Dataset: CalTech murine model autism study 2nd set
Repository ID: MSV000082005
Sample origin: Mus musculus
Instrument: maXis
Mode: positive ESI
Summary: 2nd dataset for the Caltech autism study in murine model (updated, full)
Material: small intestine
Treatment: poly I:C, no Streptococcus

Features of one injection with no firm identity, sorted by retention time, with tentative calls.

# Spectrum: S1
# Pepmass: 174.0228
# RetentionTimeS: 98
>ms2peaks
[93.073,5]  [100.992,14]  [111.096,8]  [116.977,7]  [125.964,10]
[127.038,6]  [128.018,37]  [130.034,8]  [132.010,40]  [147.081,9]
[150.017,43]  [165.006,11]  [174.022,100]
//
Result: Tentative composition C6H8NO3S+. This scan alone may not settle the call.

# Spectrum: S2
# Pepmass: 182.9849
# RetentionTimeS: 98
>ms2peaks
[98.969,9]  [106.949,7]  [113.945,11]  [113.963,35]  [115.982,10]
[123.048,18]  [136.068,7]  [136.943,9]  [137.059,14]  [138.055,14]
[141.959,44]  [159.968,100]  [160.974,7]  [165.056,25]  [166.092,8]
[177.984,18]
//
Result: Likely inorganic or metal-containing ion. This scan alone may not settle the call. Confidence 0.77.

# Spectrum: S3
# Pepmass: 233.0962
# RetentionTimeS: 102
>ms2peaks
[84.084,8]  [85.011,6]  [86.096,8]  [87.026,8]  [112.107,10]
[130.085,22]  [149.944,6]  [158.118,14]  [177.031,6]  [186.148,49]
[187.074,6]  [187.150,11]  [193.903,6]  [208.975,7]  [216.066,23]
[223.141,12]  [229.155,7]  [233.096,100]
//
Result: Ion formula C9H17N2O3S+; adduct and structure open. This scan alone may not settle the call.

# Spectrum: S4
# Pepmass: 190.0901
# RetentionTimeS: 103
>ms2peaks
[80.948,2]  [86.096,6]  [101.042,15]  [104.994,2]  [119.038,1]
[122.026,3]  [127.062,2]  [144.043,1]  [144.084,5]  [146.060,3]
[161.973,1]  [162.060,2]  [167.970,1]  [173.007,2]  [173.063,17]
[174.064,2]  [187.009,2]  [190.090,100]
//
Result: Tentatively 2-(2-methylpropyl)-1,3-thiazolidine-4-carboxylic acid, CC(C)CC1NC(C(=O)O)CS1 (C8H15NO2S, [M+H]+). Class: Carboxylic acids and derivatives. This scan alone may not settle the call. Confidence 0.62.
Structure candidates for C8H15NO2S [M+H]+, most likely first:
  2-(2-methylpropyl)-1,3-thiazolidine-4-carboxylic acid, CC(C)CC1NC(C(=O)O)CS1: 62%
  2-butan-2-yl-1,3-thiazolidine-4-carboxylic acid, CCC(C)C1NC(C(=O)O)CS1: 4%
  not listed: 34%
Peak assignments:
  86.096: C5H12N+ (C3H4O2S lost)
  101.042: C5H9S+ (C3H7NO2 lost)
  122.026: C3H8NO2S+ (C5H8 lost)
  144.084: C7H14NS+ (CH2O2 lost)
  173.063: C8H13O2S+ (NH3 lost)
  190.090: precursor

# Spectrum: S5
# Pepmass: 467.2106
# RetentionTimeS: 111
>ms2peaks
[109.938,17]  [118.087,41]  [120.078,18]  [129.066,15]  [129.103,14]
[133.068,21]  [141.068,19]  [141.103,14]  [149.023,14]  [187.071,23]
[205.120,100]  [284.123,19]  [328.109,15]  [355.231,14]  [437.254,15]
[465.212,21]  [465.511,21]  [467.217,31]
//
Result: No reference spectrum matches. No formula scored well. By mass alone: 141.103 C7H13N2O+, 129.066 C5H9N2O2+.

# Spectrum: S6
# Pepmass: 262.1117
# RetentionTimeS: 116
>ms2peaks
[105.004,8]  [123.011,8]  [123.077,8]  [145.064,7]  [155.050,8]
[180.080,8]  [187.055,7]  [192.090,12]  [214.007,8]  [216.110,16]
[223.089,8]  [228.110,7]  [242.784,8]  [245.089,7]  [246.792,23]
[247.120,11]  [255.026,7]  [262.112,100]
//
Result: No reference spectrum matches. No formula scored well.

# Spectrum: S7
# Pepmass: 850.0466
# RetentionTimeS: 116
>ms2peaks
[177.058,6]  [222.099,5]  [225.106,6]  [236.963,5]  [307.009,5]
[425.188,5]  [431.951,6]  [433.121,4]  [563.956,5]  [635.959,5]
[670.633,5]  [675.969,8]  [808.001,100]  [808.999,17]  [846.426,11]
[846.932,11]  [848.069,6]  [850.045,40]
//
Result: Tentative composition C36H25KN7O10S3+. Confidence 0.56.
Peak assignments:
  808.001: C33H19KN7O10S3+ (C3H6 lost)
  850.045: precursor

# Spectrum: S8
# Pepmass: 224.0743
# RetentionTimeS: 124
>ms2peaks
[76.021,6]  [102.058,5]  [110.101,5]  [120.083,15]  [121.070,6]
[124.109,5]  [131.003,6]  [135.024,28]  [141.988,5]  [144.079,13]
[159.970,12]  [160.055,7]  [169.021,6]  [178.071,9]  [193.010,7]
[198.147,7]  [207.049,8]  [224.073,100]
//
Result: Ion formula C11H14NO2S+; adduct and structure open. This scan alone may not settle the call.

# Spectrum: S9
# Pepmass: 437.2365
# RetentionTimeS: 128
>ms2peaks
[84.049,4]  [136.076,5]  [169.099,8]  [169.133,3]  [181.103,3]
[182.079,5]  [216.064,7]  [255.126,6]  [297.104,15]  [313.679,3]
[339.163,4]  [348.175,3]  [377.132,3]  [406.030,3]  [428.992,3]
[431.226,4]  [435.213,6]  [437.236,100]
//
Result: Tentative composition C18H38NaO10+. Another ion of the same compound would help confirm this.

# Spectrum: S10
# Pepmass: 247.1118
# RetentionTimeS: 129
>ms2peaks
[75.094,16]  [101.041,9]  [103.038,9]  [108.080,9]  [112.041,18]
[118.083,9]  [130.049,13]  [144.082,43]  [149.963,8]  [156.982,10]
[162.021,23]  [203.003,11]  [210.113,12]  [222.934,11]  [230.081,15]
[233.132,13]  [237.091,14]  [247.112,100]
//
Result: Tentative composition C10H19N2O3S+. This scan alone may not settle the call.

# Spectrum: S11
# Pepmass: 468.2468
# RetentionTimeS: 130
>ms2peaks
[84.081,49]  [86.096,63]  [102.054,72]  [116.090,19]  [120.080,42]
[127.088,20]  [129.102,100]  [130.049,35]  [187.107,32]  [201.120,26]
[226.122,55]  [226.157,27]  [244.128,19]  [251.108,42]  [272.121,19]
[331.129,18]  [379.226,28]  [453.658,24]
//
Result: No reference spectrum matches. No formula scored well. By mass alone: 130.049 C5H8NO3+, 129.102 C6H13N2O+, 86.096 C5H12N+, 84.081 C5H10N+. Possible markers: 86.096 (leucine or isoleucine immonium), 84.081 (lysine or pipecolate immonium).

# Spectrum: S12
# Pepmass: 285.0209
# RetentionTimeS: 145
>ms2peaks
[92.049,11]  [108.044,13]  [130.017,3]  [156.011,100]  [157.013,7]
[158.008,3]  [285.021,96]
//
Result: Tentatively Sulfachloropyridazine, Nc1ccc(S(=O)(=O)Nc2ccc(Cl)nn2)cc1 (C10H9ClN4O2S, [M+H]+). Class: Benzene and substituted derivatives. Confidence 0.65.
Structure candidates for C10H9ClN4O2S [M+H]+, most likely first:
  Sulfachloropyridazine, Nc1ccc(S(=O)(=O)Nc2ccc(Cl)nn2)cc1: 65%
  Sulfaclozine, Nc1ccc(S(=O)(=O)Nc2cncc(Cl)n2)cc1: 4%
  not listed: 31%
Peak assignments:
  92.049: C6H6N+ (C4H4ClN3O2S lost)
  108.044: C6H6NO+ (C4H4ClN3OS lost)
  156.011: C6H6NO2S+ (C4H4ClN3 lost)
  285.021: precursor

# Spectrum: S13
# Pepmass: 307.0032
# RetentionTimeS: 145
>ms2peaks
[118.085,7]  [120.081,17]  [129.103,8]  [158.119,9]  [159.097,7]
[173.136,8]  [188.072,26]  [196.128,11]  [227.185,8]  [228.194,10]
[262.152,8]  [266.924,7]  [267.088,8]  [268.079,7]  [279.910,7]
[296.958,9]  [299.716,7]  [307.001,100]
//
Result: Ion formula C10H9ClN4NaO2S+; adduct and structure open. Another ion of the same compound would help confirm this.

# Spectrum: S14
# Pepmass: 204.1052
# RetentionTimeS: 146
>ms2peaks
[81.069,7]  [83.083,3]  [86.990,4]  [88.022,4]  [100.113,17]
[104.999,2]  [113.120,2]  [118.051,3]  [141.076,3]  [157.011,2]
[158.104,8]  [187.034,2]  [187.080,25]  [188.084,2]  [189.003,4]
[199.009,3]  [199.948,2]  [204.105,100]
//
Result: Tentative composition C9H18NO2S+. The call may need more than this one scan.

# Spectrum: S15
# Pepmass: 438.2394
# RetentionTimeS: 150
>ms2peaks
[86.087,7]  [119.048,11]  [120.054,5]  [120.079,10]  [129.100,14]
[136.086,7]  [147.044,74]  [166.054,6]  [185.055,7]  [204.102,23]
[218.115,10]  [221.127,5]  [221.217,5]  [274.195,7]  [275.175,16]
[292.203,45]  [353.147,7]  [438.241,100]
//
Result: [M+H]+ of C25H31N3O4, probably Dicoumaroyl Spermidine, O=C(C=Cc1ccc(O)cc1)NCCCCNCCCNC(=O)C=Cc1ccc(O)cc1. Confidence 0.78.
Structure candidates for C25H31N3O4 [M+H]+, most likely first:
  Dicoumaroyl Spermidine, O=C(C=Cc1ccc(O)cc1)NCCCCNCCCNC(=O)C=Cc1ccc(O)cc1: 78%
  NCCCNCCCCN(C(=O)C=Cc1ccc(O)cc1)C(=O)C=Cc1ccc(O)cc1: 3%
  not listed: 19%
Peak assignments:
  119.048: C6H5N3+•
  136.086: C7H10N3+
  147.044: C9H7O2+ coumaroyl acylium
  185.055: C7H9N2O4+
  204.102: C12H14NO2+ (*CCCNC(=O)C=Cc1ccc(O)cc1)
  275.175: C16H23N2O2+ (C9H9NO2 lost)
  292.203: C16H26N3O2+ (C9H6O2 lost)
  438.241: precursor

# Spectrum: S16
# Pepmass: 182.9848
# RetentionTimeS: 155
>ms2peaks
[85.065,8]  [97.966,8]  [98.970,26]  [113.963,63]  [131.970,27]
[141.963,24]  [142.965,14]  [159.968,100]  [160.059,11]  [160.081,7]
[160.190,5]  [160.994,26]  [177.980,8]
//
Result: Likely inorganic or metal-containing ion. Confidence 0.80.

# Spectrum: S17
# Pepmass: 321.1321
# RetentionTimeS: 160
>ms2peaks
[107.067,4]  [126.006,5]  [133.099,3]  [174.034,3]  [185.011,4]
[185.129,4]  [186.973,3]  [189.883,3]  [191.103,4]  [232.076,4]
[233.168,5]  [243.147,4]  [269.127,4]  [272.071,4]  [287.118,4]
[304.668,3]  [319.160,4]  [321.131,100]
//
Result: Ion formula C15H22NaO6+; adduct and structure open. Another ion of the same compound would help confirm this.

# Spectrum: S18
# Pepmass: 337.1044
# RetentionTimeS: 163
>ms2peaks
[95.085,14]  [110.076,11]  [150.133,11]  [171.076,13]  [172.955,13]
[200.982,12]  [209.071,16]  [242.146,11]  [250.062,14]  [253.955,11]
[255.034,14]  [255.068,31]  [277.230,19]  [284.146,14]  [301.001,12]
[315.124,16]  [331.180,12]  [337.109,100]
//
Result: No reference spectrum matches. No formula scored well. By mass alone: 171.076 C7H11N2O3+, 95.085 C7H11+.

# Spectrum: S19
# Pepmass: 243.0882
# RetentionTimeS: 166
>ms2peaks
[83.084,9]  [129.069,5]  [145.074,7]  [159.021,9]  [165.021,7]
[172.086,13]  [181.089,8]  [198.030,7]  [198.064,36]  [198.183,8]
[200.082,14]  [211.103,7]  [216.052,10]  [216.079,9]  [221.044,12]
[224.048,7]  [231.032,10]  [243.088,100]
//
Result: Ion formula C12H11N4O2+; adduct and structure open.

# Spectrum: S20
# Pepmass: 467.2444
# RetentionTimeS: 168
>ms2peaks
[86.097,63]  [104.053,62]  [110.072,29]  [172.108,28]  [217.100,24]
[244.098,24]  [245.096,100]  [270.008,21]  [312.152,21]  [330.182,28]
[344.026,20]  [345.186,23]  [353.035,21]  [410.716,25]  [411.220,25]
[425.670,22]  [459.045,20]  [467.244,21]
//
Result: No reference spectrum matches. No formula scored well. By mass alone: 172.108 C7H14N3O2+, 110.072 C5H8N3+, 86.097 C5H12N+. Possible markers: 110.072 (histidine immonium), 86.097 (leucine or isoleucine immonium).

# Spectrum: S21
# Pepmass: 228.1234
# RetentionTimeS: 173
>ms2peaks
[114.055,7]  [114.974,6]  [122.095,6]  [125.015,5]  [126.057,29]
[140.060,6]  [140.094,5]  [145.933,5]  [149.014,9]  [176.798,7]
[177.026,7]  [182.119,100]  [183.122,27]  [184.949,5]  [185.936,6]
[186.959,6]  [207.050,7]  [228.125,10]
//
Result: Tentative composition C11H18NO4+. This scan alone may not settle the call.

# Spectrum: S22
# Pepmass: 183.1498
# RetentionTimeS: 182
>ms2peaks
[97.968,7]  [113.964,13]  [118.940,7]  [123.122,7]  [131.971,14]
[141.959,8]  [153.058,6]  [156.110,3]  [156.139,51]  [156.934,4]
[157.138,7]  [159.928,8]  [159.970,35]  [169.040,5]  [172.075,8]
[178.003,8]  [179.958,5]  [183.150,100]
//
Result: Likely formula C10H18N2O ([M+H]+, ion C10H19N2O+).

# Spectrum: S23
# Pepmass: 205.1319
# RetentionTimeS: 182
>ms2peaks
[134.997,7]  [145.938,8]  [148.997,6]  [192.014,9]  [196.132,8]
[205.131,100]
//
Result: Tentative composition C10H18N2NaO+. This scan alone may not settle the call.

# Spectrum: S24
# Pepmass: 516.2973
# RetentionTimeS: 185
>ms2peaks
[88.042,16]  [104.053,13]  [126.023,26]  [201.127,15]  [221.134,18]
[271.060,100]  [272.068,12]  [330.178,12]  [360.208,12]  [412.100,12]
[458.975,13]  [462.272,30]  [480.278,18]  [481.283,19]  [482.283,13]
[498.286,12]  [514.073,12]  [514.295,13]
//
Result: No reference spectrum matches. No formula scored well. Mass differences fit H2O to 498.286.

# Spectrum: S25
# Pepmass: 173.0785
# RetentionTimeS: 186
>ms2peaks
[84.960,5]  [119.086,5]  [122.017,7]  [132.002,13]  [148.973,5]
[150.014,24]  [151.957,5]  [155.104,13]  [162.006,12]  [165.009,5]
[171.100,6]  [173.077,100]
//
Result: Tentative composition C6H14NaO4+. The call may need more than this one scan.
